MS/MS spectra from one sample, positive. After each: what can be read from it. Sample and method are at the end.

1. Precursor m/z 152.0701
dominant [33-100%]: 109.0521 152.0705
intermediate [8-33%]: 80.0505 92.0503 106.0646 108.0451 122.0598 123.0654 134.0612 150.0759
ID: Precursor loses CH2O to 122.0598, CH2O2 to 106.0646. Ranked ion formulas (unconfirmed): C8H10NO2+ (score 0.84, explains 44%). The first would be C8H9NO2 as [M+H]+. If C8H10NO2+: main product ions: 122.0598 C7H8NO+, 108.0451 C6H6NO+, 106.0646 C7H8N+, 92.0503 C6H6N+. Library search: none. Eluted at 20 s.

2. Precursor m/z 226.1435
dominant [33-100%]: 96.0807 [C6H10N+] 98.0970 [C6H12N+] 226.1433 [C12H20NO3+ precursor]
intermediate [8-33%]: 122.0959 [C8H12N+] 124.1108 152.0705 [C8H10NO2+] 152.1074 [C9H14NO+] 178.0704 180.1010 [C10H14NO2+] 224.0924
ID: The ion is C12H20NO3+. A better scan would help confirm this. Estimated probability 0.95. Eluted at 27 s.

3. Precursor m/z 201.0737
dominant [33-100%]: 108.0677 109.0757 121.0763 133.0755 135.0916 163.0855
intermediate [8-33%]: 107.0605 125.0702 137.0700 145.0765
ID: By mass alone: 133.0755 C8H9N2+, 121.0763 C7H9N2+, 109.0757 C6H9N2+, 107.0605 C6H7N2+. No formula scored well. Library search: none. Eluted at 28 s.

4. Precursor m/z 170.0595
dominant [33-100%]: 141.0570 [C10H7N+•] 170.0600 [C11H8NO+ precursor]
intermediate [8-33%]: 142.0627
ID: Ion formula probably C11H8NO+. Estimated probability 0.76. Eluted at 156 s.

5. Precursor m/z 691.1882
dominant [33-100%]: 283.0601 [C16H11O5+] 325.0705 [C18H13O6+]
intermediate [8-33%]: 137.0232 [C7H5O3+] 163.0387 [C9H7O3+] 233.0429 255.0656 [C15H11O4+] 284.0621 301.0706 [C16H13O6+] 457.1167 [C16H25O15+]
minor [0-8%]: 688.2596
ID: Ion formula probably C32H35O17+. Estimated probability 0.80. Eluted at 186 s.

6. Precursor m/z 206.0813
dominant [33-100%]: 178.0864 [C10H12NO2+]
intermediate [8-33%]: 160.0764 [C10H10NO+] 206.0816 [C11H12NO3+ precursor]
minor [0-8%]: 150.0887 164.0690 179.0910
ID: Ion C11H12NO3+, likely [M+H]+ of C11H11NO3; structure open. Estimated probability 0.90. Eluted at 194 s.

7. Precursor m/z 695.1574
dominant [33-100%]: 359.0727 [C16H16NaO8+]
intermediate [8-33%]: 163.0392 [C9H7O3+] 360.0776
minor [0-8%]: 177.0527 [C8H10NaO3+] 283.0609 [C16H11O5+] 319.0834 327.1298 [C12H23O10+] 341.1797 361.0852 [C25H13O3+] 411.0586
ID: Ion formula probably C32H32NaO16+. This ion alone may not settle the call. Estimated probability 0.85. Eluted at 202 s.

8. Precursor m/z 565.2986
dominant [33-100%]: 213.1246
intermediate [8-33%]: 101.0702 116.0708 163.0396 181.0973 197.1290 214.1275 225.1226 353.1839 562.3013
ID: Ion C26H41N6O8+, likely [M+H]+ of C26H40N6O8; structure open. Eluted at 218 s.

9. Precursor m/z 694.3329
dominant [33-100%]: 156.0767 [C6H10N3O2+] 163.0397 [C9H7O3+] 694.3302 [C33H44N9O8+ precursor]
intermediate [8-33%]: 110.0702 159.0914 [C10H11N2+] 325.1285 342.1553 353.1830 691.2615 692.3248
ID: Ion formula probably C33H44N9O8+. Estimated probability 0.54. Eluted at 224 s.

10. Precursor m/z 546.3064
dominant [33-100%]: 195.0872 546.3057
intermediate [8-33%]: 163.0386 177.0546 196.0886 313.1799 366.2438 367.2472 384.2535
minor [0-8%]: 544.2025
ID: Precursor loses C6H10O5 to 384.2535, C6H12O6 to 366.2438. No formula scored well. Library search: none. Eluted at 233 s.

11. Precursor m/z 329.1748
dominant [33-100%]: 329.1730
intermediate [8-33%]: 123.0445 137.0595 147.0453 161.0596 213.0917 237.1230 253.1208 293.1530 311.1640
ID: Precursor loses H2O to 311.1640, 2 H2O to 293.1530. By mass alone: 123.0445 C7H7O2+. No formula scored well. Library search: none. Eluted at 262 s.

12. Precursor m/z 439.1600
dominant [33-100%]: 163.0385 [C9H7O3+]
intermediate [8-33%]: 135.0447 [C8H7O2+] 145.0263 164.0422
minor [0-8%]: 86.0976 241.1064 277.1902 436.1877 436.2755 437.1960
ID: Ion C21H27O10+, likely [M+H]+ of C21H26O10; structure open. Estimated probability 0.78. Eluted at 273 s.

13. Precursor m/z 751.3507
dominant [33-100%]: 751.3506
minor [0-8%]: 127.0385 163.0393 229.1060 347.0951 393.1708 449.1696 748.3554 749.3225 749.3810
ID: Ion formula probably C36H56NaO15+. Eluted at 276 s.

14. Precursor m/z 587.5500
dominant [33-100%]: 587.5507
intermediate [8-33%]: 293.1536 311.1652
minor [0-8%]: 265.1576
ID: Ion formula probably C36H72N2NaO2+. This ion alone may not settle the call. Eluted at 557 s.

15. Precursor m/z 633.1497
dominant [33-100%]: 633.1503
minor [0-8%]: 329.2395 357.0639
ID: Likely siloxane background ion. A better scan would help confirm this. Estimated probability 0.93. Eluted at 570 s.

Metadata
Source: Coffea arabica
Mass spectrometer: maXis
Preparation in this study: Solid coffee extracted in ethanol-water 19:1, brewed coffee in ethanol-water 9:1 (FoodOmics protocol); sulfadimethoxine internal standard; C18 reverse-phase UHPLC, Bruker maXis Impact HD, ESI positive, MS/MS.
Material: brewed liquid coffee
Coffee form: ground
Latitude and longitude as deposited: 32.87 N, 117.23 W
Method: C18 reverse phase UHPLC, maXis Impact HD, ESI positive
Extract: ethanol-water (9:1)
Project: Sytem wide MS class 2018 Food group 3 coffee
